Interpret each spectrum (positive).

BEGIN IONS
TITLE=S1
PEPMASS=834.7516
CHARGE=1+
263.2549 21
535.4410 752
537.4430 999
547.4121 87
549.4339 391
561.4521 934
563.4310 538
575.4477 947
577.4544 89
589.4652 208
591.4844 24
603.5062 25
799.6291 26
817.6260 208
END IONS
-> Composition C52H100NO6+; not identified further. A better scan would help confirm this. Much of the strong signal is not assigned to this ion. Retention time: 1633 s.

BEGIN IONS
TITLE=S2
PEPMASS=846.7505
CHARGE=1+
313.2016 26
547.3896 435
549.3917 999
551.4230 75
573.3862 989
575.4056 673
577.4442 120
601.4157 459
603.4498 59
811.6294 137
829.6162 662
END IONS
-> Tentative composition C53H100NO6+. A better scan would help confirm this. Much of the strong signal is not assigned to this ion. Retention time: 1625 s.

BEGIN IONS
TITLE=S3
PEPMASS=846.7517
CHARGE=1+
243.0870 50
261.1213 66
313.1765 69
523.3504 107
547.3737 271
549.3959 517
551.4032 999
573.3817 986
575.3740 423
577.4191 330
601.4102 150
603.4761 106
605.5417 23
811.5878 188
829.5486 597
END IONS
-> Composition C53H100NO6+; not identified further. A better scan would help confirm this. Much of the strong signal is not assigned to this ion. Retention time: 1635 s.

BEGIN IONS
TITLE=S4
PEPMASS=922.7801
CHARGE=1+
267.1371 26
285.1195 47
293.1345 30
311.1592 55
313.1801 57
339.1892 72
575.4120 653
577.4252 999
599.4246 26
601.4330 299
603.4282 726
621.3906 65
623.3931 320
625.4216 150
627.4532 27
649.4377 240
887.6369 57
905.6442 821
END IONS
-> Tentative composition C59H104NO6+. Much of the strong signal is not assigned to this ion. Retention time: 1625 s.

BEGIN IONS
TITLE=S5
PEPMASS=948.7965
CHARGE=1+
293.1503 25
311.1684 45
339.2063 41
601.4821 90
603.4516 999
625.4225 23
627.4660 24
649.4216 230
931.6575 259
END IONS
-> Composition C61H106NO6+; not identified further. A better scan would help confirm this. Retention time: 1629 s.

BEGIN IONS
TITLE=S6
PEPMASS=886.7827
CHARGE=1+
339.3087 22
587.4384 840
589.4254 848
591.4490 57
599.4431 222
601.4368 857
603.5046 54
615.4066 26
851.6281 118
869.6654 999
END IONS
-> Tentative composition C56H104NO6+. Much of the strong signal is not assigned to this ion. Retention time: 1635 s.

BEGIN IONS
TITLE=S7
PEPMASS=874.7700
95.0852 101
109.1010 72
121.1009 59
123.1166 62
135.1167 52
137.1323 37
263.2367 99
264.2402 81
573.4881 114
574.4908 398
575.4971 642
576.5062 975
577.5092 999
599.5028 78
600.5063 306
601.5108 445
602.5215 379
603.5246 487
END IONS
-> Composition C55H102NO6+; not identified further. What was isolated is the M+2 isotope of that ion. Retention time: 1620 s.

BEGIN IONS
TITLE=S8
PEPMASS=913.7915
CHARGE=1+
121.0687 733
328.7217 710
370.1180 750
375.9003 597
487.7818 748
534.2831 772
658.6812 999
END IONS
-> Tentative composition C57H105N2O6+. Another ion of the same compound would help confirm this. Retention time: 1623 s.

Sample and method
Species: Homo sapiens
Mass spectrometer: LTQ Velos ETD
Material: blood plasma
Method: LC-MS/MS lipidomics, positive mode
Clinical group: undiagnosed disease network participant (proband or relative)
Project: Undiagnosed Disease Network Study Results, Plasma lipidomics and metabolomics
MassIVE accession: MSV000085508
